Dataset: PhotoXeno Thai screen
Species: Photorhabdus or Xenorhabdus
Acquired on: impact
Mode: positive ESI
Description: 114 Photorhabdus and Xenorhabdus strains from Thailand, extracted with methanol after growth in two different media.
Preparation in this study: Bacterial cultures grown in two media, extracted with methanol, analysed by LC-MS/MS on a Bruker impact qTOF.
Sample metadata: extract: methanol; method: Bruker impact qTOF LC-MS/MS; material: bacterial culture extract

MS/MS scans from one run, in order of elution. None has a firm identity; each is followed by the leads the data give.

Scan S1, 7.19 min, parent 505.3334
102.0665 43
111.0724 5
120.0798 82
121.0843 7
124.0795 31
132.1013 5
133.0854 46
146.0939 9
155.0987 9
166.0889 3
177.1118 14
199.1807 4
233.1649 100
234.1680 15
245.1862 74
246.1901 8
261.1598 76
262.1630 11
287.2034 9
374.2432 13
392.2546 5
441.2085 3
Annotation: Tentatively CC(C)CC(N)C(=O)NC(CC(C)C)C(=O)NC(Cc1ccccc1)C(=O)NC(CC(C)C)C(=O)O or a related isomer (C27H44N4O5, [M+H]+). Confidence 0.51.
Assigned peaks: 102.0665 C3H8N3O+; 120.0798 C8H10N+; 132.1013 C6H14NO2+; 146.0939 C10H12N+; 199.1807 C11H23N2O+; 233.1649 C14H21N2O+; 287.2034 C13H27N4O3+

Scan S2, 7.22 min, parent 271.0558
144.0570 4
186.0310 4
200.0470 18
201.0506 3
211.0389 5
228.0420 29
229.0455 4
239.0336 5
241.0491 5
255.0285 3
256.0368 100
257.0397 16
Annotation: Ion formula probably C15H11O5+. This scan alone may not settle the call. Confidence 0.67.
Assigned peaks: 211.0389 C13H7O3+ (loss of C2H4O2); 241.0491 C14H9O4+ (loss of CH2O)

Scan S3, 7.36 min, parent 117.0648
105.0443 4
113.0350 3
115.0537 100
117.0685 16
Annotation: Ion formula probably C4H9N2O2+. Much of the strong signal is not assigned to this ion.

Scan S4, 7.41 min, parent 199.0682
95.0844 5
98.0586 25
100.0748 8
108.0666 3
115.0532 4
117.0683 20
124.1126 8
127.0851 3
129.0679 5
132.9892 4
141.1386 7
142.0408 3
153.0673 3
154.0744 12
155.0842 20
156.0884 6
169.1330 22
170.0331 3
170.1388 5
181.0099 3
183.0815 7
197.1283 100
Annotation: Unknown.

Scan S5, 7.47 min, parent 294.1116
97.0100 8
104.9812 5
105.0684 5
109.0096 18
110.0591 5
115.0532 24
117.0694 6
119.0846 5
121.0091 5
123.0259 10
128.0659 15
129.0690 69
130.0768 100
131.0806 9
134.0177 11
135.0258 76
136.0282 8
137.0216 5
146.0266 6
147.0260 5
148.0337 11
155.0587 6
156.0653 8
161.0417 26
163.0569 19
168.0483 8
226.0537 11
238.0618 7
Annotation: Candidate ion formulas, none certain: C15H20NO3S+ (score 0.10, explains 96%).

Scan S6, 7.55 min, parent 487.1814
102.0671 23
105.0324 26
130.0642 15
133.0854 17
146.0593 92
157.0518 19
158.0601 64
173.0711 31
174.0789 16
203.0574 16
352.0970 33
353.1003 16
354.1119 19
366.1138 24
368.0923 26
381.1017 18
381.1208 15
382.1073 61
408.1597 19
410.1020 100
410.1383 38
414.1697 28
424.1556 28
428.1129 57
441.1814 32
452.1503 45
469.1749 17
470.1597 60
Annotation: Ion C28H27N2O6+, likely [M+H]+ of C28H26N2O6; structure open. Confidence 0.75.
Assigned peaks: 105.0324 C7H5O+; 130.0642 C9H8N+; 146.0593 C9H8NO+; 158.0601 C10H8NO+; 173.0711 C10H9N2O+; 352.0970 C23H14NO3+; 354.1119 C23H16NO3+; 381.1017 C20H17N2O6+; 381.1208 C24H17N2O3+; 382.1073 C24H16NO4+; 408.1597 C27H22NO3+ (loss of CH5NO3); 410.1020 C25H16NO5+ (loss of C3H11NO); 410.1383 C26H20NO4+ (loss of C2H7NO2); 414.1697 C26H24NO4+ (loss of C2H3NO2); 424.1556 C27H22NO4+ (loss of CH5NO2); 428.1129 C25H18NO6+ (loss of C3H9N); 441.1814 C27H25N2O4+ (loss of CH2O2); 452.1503 C28H22NO5+ (loss of H2O + NH3); 469.1749 C28H25N2O5+ (loss of H2O); 470.1597 C28H24NO6+ (loss of NH3)

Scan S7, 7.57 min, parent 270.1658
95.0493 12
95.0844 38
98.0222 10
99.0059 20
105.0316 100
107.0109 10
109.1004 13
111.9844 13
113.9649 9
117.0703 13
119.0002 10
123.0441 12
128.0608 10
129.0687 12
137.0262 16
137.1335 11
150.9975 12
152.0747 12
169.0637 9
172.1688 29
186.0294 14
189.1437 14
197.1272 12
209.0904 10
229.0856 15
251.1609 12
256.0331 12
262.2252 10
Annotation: Low-mass fragments fit 137.1335 C10H17+. Candidate ion formulas, none certain: C14H24NO4+ (score 0.12, explains 61%).

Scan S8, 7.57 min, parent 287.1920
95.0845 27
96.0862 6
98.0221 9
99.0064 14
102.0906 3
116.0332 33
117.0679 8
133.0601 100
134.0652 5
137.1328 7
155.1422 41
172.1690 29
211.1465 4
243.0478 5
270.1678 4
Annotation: Candidate ion formulas, none certain: C14H27N2O4+ (score 0.58, explains 82%). Top candidate: [M+H]+ of C14H26N2O4. Under C14H27N2O4+: peaks explained: 270.1678 C14H24NO4+, 172.1690 C10H22NO+, 155.1422 C10H19O+, 137.1328 C10H17+, 133.0601 C4H9N2O3+, 117.0679 C9H9+, 116.0332 C4H6NO3+, 99.0064 C4H3O3+, 98.0221 C4H4NO2+, 95.0845 C7H11+.

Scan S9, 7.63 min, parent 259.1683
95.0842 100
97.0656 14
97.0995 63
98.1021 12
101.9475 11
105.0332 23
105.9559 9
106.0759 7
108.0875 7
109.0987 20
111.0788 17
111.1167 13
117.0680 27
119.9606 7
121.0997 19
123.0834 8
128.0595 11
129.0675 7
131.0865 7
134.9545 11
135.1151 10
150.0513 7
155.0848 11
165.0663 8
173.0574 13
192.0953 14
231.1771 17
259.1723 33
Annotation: Ion formula probably C17H23O2+. Confidence 0.66.
Assigned peaks: 95.0842 C7H11+; 97.0656 C6H9O+; 97.0995 C7H13+; 105.0332 C7H5O+; 109.0987 C8H13+; 111.0788 C7H11O+; 111.1167 C8H15+; 117.0680 C9H9+; 121.0997 C9H13+; 129.0675 C10H9+; 131.0865 C10H11+; 135.1151 C10H15+; 155.0848 C12H11+; 173.0574 C11H9O2+ (loss of C6H14)
Ranked candidates for C17H22O2 [M+H]+: 3,7-dimethylocta-1,6-dien-3-yl benzoate, C=CC(C)(CCC=C(C)C)OC(=O)c1ccccc1, p=46%; other, p=54%

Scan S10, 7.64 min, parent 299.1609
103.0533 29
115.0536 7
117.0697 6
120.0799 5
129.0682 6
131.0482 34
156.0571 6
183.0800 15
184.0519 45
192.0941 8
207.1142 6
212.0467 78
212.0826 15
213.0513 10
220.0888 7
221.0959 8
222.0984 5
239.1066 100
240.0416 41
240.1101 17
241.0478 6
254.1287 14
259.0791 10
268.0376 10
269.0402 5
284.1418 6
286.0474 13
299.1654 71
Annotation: Reads as calcium adduct ion (CaC13H27N2O3+). Confidence 0.62.

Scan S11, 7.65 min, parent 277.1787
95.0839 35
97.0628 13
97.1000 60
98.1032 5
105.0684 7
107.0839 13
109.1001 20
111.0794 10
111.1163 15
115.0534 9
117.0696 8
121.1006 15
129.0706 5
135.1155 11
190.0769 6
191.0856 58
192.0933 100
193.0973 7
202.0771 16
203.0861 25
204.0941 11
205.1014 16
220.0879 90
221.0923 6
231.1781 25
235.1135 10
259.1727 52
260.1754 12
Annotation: The ion is C14H29O3S+. This scan alone may not settle the call. Much of the strong signal is not assigned to this ion.

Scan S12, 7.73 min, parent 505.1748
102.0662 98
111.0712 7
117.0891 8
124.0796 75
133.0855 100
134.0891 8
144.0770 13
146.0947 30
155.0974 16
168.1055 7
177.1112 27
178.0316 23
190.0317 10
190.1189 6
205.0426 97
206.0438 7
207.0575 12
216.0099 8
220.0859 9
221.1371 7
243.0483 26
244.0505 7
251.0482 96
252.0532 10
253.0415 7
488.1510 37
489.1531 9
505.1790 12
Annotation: Ion C28H29N2O5S+, likely [M+H]+ of C28H28N2O5S; structure open. This scan alone may not settle the call. Confidence 0.73.
Assigned peaks: 117.0891 C6H13O2+; 146.0947 C10H12N+; 178.0316 C9H8NOS+; 190.0317 C10H8NOS+; 205.0426 C10H9N2OS+; 207.0575 C10H11N2OS+; 216.0099 C11H6NO2S+; 243.0483 C14H11O2S+; 253.0415 C14H9N2OS+; 488.1510 C28H26NO5S+ (loss of NH3); 505.1790 C28H29N2O5S+ (precursor)

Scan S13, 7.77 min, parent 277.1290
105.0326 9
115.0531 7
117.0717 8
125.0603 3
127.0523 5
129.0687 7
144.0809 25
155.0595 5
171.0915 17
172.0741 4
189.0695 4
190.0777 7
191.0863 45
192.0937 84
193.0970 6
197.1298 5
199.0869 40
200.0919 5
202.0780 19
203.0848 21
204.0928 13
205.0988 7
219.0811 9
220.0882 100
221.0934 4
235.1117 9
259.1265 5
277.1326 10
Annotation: Reads as calcium adduct ion (CaC11H25O5+). Confidence 0.58.

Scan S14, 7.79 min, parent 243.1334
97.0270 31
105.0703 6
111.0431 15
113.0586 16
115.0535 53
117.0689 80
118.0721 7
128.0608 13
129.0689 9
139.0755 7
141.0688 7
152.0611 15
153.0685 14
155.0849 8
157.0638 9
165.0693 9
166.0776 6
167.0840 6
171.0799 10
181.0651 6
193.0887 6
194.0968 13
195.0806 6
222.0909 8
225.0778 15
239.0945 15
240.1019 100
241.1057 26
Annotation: Ion formula probably C16H19O2+. This scan alone may not settle the call. Confidence 0.76.
Assigned peaks: 97.0270 C5H5O2+; 105.0703 C8H9+; 111.0431 C6H7O2+; 113.0586 C6H9O2+; 115.0535 C9H7+; 117.0689 C9H9+; 129.0689 C10H9+; 139.0755 C8H11O2+; 141.0688 C11H9+; 153.0685 C12H9+ (loss of C4H10O2); 155.0849 C12H11+ (loss of C4H8O2); 157.0638 C11H9O+ (loss of C5H10O); 165.0693 C13H9+ (loss of C3H10O2); 167.0840 C13H11+ (loss of C3H8O2); 171.0799 C12H11O+ (loss of C4H8O); 181.0651 C13H9O+ (loss of C3H10O); 195.0806 C14H11O+ (loss of C2H8O)

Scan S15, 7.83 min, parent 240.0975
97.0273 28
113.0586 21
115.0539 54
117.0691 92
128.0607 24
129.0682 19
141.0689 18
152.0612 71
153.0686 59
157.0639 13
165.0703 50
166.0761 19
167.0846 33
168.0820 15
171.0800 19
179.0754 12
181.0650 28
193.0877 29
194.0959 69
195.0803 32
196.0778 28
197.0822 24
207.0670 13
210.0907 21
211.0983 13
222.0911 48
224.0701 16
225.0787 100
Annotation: Ion formula probably C15H14NO2+. Confidence 0.73.
Assigned peaks: 97.0273 C5H5O2+; 113.0586 C6H9O2+; 115.0539 C9H7+; 117.0691 C9H9+; 129.0682 C10H9+; 141.0689 C11H9+ (loss of C4H5NO2); 153.0686 C12H9+ (loss of C3H5NO2); 157.0639 C11H9O+ (loss of C4H5NO); 165.0703 C13H9+ (loss of C2H5NO2); 167.0846 C13H11+ (loss of C2H3NO2); 171.0800 C12H11O+ (loss of C3H3NO); 181.0650 C13H9O+ (loss of C2H5NO); 194.0959 C14H12N+ (loss of CH2O2); 195.0803 C14H11O+ (loss of CH3NO); 210.0907 C14H12NO+ (loss of CH2O); 222.0911 C15H12NO+ (loss of H2O); 224.0701 C14H10NO2+ (loss of CH4)

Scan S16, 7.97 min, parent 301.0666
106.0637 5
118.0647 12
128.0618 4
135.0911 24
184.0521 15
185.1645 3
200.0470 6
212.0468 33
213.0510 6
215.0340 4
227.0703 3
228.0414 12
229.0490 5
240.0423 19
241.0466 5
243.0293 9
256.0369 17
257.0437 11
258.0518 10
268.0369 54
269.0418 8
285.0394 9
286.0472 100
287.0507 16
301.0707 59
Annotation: Candidate ion formulas, none certain: C10H14N4O5P+ (score 0.14, explains 100%).

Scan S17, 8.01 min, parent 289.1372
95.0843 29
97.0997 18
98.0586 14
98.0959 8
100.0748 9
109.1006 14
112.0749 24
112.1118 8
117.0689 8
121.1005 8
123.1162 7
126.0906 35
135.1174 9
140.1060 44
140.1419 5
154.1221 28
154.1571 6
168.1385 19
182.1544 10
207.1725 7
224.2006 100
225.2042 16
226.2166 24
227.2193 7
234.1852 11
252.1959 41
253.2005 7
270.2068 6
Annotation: Low-mass fragments fit 154.1571 C10H20N+, 135.1174 C10H15+, 112.1118 C7H14N+, 98.0959 C6H12N+, 97.0997 C7H13+.

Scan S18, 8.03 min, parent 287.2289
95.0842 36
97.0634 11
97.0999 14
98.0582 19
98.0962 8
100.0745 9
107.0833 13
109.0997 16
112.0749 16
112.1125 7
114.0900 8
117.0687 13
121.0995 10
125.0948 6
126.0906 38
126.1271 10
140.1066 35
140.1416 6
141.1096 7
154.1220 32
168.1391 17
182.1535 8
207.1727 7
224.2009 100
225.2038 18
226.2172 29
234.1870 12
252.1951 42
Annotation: Low-mass fragments fit 140.1416 C9H18N+, 126.1271 C8H16N+, 112.1125 C7H14N+, 98.0962 C6H12N+, 97.0999 C7H13+. Candidate ion formulas, none certain: C15H31N2O3+ (score 0.28, explains 92%).

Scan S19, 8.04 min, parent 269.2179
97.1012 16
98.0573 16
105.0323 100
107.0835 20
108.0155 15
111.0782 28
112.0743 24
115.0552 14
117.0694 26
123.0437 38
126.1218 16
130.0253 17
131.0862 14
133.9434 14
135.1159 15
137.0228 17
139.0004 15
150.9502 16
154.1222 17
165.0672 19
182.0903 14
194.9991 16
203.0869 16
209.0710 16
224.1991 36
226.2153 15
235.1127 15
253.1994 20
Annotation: Mass differences fit CH3NO to 224.1991.
